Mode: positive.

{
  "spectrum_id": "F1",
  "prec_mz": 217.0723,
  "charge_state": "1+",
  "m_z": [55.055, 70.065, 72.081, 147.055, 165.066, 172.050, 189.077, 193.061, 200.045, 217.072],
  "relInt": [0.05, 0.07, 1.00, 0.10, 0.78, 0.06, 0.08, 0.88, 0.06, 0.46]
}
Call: By mass alone: 72.081 C4H10N+, 70.065 C4H8N+. No confident formula. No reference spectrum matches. RT = 30 s

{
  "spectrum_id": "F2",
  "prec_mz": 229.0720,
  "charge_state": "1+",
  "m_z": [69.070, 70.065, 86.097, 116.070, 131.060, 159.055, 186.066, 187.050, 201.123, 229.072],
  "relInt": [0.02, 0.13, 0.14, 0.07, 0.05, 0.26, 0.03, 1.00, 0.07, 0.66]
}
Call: Likely formula C11H8N4O2 ([M+H]+, ion C11H9N4O2+). A better scan would help confirm this. RT = 39 s.
Peaks:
- 131.060 = C8H7N2+
- 159.055 = C9H7N2O+
- 187.050 = C10H7N2O2+
- 229.072 = precursor

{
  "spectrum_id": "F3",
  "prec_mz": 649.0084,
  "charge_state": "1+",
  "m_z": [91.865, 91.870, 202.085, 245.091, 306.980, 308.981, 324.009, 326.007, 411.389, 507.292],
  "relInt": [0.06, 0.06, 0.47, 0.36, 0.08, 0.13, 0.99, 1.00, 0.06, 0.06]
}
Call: Best ion formula, uncertain: C22H21Br2N10O4+. The selected precursor is its M+2 isotope peak. RT = 133 s

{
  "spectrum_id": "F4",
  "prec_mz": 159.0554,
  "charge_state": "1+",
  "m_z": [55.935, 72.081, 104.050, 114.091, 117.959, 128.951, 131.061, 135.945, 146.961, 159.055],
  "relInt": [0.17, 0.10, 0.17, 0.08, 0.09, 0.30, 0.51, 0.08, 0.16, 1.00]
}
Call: Best ion formula, uncertain: C9H7N2O+. RT = 123 s

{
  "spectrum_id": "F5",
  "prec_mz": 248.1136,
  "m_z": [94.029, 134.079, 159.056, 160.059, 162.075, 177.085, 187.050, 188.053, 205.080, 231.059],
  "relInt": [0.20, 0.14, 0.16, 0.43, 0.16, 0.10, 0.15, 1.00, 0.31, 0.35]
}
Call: No confident formula. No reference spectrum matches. RT = 137 s

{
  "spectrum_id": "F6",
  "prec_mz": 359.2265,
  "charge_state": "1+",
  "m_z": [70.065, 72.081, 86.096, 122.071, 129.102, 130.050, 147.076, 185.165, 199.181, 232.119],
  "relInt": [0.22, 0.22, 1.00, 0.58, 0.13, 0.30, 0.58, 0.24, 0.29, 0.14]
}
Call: By mass alone: 147.076 C5H11N2O3+, 130.050 C5H8NO3+, 129.102 C6H13N2O+, 122.071 C6H8N3+, 86.096 C5H12N+, 72.081 C4H10N+, 70.065 C4H8N+. Often a marker: 86.096 (leucine or isoleucine immonium), 70.065 (proline immonium); isomers are possible. No confident formula. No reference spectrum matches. RT = 33 s

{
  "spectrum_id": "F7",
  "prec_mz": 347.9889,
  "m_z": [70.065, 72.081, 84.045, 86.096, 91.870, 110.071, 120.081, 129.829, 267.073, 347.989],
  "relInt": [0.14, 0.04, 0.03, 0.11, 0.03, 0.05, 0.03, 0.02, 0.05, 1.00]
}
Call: By mass alone: 120.081 C8H10N+, 110.071 C5H8N3+, 86.096 C5H12N+, 84.045 C4H6NO+, 72.081 C4H10N+, 70.065 C4H8N+. Often a marker: 120.081 (phenylalanine immonium), 110.071 (histidine immonium), 86.096 (leucine or isoleucine immonium); isomers are possible. No confident formula. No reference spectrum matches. RT = 137 s

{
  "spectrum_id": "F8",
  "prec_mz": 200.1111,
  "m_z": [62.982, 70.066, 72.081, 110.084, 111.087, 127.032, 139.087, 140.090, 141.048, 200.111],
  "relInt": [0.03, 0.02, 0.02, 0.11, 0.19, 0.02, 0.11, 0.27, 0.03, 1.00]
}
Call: The ion is C9H15N2O3+. The selected precursor is its M+1 isotope peak. RT = 24 s

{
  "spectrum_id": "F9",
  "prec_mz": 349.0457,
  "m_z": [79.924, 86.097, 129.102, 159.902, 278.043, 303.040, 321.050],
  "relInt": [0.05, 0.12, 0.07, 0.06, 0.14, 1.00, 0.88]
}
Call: Losses from the precursor: CO to 321.050, CH2O2 to 303.040. By mass alone: 129.102 C6H13N2O+, 86.097 C5H12N+. No confident formula. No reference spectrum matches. RT = 125 s

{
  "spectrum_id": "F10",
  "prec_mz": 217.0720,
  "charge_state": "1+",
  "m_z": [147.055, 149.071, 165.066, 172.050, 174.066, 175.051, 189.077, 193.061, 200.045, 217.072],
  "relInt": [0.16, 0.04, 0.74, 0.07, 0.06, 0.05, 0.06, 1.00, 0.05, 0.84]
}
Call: Best ion formula, uncertain: C10H9N4O2+. RT = 52 s

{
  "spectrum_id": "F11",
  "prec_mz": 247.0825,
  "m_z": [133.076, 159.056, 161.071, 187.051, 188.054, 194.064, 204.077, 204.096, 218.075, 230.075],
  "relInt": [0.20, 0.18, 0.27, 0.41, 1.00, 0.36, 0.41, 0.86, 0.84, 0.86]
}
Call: Losses from the precursor: HNCO to 204.077. By mass alone: 133.076 C8H9N2+. No confident formula. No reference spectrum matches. RT = 79 s

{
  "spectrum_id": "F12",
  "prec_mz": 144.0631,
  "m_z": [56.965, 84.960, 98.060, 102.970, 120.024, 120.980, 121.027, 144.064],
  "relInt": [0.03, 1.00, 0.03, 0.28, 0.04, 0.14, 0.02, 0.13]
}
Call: Likely inorganic or metal-containing ion. RT = 69 s

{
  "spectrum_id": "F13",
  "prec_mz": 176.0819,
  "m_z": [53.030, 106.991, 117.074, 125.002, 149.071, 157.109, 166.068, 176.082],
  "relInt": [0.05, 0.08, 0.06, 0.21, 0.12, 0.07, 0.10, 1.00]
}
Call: The ion is C9H10N3O+. A better scan would help confirm this. RT = 39 s

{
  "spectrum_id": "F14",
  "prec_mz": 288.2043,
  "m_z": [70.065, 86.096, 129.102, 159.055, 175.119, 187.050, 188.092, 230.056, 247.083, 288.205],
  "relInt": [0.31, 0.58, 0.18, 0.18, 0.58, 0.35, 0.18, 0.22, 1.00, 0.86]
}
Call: By mass alone: 129.102 C6H13N2O+, 86.096 C5H12N+, 70.065 C4H8N+. Often a marker: 86.096 (leucine or isoleucine immonium), 70.065 (proline immonium); isomers are possible. No confident formula. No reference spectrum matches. RT = 131 s

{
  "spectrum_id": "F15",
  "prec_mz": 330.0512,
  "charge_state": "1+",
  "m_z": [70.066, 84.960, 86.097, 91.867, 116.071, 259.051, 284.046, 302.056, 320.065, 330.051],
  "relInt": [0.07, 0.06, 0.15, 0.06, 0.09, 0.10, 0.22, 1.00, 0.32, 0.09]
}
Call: Losses from the precursor: CO to 302.056, CH2O2 to 284.046. By mass alone: 116.071 C5H10NO2+, 86.097 C5H12N+, 70.066 C4H8N+. Often a marker: 86.097 (leucine or isoleucine immonium); isomers are possible. No confident formula. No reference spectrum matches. RT = 60 s

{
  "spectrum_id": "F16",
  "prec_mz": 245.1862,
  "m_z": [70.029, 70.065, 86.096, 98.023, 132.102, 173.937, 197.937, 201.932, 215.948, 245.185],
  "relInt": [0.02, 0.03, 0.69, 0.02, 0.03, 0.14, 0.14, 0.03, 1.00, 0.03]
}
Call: Best ion formula, uncertain: C12H25N2O3+. RT = 144 s

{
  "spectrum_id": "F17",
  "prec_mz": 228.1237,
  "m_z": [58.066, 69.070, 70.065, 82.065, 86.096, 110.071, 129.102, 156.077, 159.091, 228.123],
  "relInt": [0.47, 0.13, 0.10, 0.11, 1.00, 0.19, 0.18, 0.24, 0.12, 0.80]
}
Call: Best ion formula, uncertain: C11H18NO4+. A better scan would help confirm this. RT = 124 s.
Peaks:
- 58.066 = C3H8N+
- 69.070 = C5H9+
- 70.065 = C4H8N+
- 82.065 = C5H8N+
- 86.096 = C5H12N+
- 228.123 = precursor

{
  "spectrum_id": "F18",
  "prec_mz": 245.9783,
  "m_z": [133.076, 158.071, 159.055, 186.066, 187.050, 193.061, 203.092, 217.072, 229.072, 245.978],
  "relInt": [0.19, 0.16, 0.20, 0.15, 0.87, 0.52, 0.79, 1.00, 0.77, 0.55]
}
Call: No confident formula. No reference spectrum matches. RT = 146 s

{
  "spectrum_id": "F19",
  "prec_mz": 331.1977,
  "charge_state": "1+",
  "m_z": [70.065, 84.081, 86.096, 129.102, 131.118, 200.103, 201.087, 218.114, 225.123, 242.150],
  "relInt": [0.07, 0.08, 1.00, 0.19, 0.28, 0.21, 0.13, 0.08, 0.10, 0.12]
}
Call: [M+H]+ of C14H26N4O5; a weak lead is Leu-Gln-Ala, CC(C)CC(N)C(=O)NC(CCC(N)=O)C(=O)NC(C)C(=O)O or something close to it. RT = 34 s.
Peaks:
- 70.065 = C4H8N+
- 84.081 = C5H10N+
- 86.096 = C5H12N+
- 129.102 = C6H13N2O+
- 131.118 = C6H15N2O+
- 200.103 = C8H14N3O3+
- 201.087 = C8H13N2O4+
- 218.114 = C8H16N3O4+
- 225.123 = C11H17N2O3+
- 242.150 = C11H20N3O3+

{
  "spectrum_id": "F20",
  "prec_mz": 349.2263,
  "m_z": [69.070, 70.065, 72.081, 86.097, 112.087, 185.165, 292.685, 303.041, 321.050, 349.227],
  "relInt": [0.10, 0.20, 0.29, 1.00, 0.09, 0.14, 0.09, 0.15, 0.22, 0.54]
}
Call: By mass alone: 112.087 C5H10N3+, 86.097 C5H12N+, 72.081 C4H10N+, 70.065 C4H8N+, 69.070 C5H9+. Often a marker: 86.097 (leucine or isoleucine immonium), 70.065 (proline immonium); isomers are possible. Tentative formulas, best first: C15H33N4O3S+ (score 0.32, explains 59%). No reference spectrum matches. RT = 130 s

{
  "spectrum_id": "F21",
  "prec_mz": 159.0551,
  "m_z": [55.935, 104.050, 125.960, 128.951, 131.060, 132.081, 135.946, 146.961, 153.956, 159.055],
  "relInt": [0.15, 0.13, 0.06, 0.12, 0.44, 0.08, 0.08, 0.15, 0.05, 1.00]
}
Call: Best ion formula, uncertain: C9H7N2O+. RT = 41 s

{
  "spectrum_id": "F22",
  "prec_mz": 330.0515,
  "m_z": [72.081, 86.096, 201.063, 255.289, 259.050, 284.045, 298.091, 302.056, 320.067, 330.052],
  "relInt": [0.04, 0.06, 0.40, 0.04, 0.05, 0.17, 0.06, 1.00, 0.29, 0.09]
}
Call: Losses from the precursor: CO to 302.056, CH2O2 to 284.045. By mass alone: 86.096 C5H12N+. No confident formula. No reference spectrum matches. RT = 38 s

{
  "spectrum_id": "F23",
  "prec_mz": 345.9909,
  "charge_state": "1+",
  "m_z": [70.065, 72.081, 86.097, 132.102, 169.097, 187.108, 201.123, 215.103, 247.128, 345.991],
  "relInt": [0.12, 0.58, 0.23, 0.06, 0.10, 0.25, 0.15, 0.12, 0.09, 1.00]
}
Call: Best ion formula, uncertain: C11H10BrN5NaO2+. This ion alone may not settle the call. RT = 138 s

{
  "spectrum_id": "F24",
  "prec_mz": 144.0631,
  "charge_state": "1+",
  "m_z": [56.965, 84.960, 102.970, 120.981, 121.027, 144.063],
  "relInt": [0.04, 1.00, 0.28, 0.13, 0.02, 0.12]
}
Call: Likely inorganic or metal-containing ion. RT = 91 s

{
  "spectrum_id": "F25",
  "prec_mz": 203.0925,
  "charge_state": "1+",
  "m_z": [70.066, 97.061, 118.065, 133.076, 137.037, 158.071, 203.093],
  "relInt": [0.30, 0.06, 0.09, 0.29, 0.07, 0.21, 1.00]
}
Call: Best ion formula, uncertain: C10H11N4O+. RT = 63 s.
Candidates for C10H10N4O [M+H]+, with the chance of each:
- 2-amino-5-(pyridin-3-ylmethyl)-1H-pyrimidin-6-one, Nc1ncc(Cc2cccnc2)c(=O)[nH]1, p=5%
- N=C1NC(=O)C(=C2CCc3[nH]ccc32)N1 (in silico), p=3%
- NC1=NC(=Cc2ccc(N)cc2)C(=O)N1 (in silico), p=3%
- none of these, p=89%
Peaks:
- 70.066 = C4H8N+
- 118.065 = C8H8N+
- 133.076 = C8H9N2+
- 158.071 = C9H8N3+
- 203.093 = precursor

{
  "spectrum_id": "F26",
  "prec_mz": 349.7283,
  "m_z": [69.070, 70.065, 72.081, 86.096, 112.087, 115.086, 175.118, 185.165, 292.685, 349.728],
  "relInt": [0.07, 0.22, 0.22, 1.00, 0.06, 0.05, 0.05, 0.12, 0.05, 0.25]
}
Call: By mass alone: 115.086 C5H11N2O+, 112.087 C5H10N3+, 86.096 C5H12N+, 72.081 C4H10N+, 70.065 C4H8N+, 69.070 C5H9+. Often a marker: 86.096 (leucine or isoleucine immonium), 70.065 (proline immonium); isomers are possible. No confident formula. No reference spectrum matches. RT = 134 s

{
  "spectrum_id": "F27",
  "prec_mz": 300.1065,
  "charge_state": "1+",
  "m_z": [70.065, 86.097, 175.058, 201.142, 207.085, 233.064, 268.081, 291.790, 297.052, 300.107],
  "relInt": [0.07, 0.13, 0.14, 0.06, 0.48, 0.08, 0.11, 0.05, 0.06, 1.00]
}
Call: Best ion formula, uncertain: C12H15N5NaO3+. RT = 49 s.
Peaks:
- 70.065 = C4H8N+
- 86.097 = C5H12N+
- 175.058 = C6H8N4NaO+
- 207.085 = C7H12N4NaO2+
- 233.064 = C8H10N4NaO3+
- 268.081 = C11H11N5NaO2+
- 300.107 = precursor

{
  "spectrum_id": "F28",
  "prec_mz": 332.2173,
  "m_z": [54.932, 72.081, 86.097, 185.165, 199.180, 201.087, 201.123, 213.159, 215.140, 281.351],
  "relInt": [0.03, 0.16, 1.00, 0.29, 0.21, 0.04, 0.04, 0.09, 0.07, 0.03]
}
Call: Likely formula C15H29N3O5 ([M+H]+, ion C15H30N3O5+). Likely class: Polypeptides. RT = 43 s.
Candidates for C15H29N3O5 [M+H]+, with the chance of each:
- Ile-Ile-Ser, CCC(C)C(N)C(=O)NC(C(=O)NC(CO)C(=O)O)C(C)CC, p=9%
- Ile-Leu-Ser, CCC(C)C(N)C(=O)NC(CC(C)C)C(=O)NC(CO)C(=O)O, p=8%
- Leu-Ile-Ser, CCC(C)C(NC(=O)C(N)CC(C)C)C(=O)NC(CO)C(=O)O, p=7%
- Leu-Leu-Ser, CC(C)CC(N)C(=O)NC(CC(C)C)C(=O)NC(CO)C(=O)O, p=5%
- none of these, p=71%
Peaks:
- 72.081 = C4H10N+
- 86.097 = C5H12N+
- 185.165 = C10H21N2O+
- 199.180 = C11H23N2O+
- 213.159 = C11H21N2O2+
- 215.140 = C10H19N2O3+

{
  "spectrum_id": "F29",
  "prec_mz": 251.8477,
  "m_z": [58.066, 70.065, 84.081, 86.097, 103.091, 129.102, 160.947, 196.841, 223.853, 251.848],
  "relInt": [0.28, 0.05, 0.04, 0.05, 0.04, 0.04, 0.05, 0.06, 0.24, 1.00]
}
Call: Losses from the precursor: CO to 223.853. No confident formula. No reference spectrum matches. RT = 143 s

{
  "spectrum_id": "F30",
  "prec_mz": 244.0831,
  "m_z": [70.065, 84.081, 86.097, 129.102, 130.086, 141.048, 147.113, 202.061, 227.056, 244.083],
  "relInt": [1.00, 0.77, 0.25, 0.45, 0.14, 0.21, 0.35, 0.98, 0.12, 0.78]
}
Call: Best ion formula, uncertain: C11H10N5O2+. A better scan would help confirm this. RT = 31 s

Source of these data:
Source given for the study: environmental samples
Acquired on: Q Exactive
This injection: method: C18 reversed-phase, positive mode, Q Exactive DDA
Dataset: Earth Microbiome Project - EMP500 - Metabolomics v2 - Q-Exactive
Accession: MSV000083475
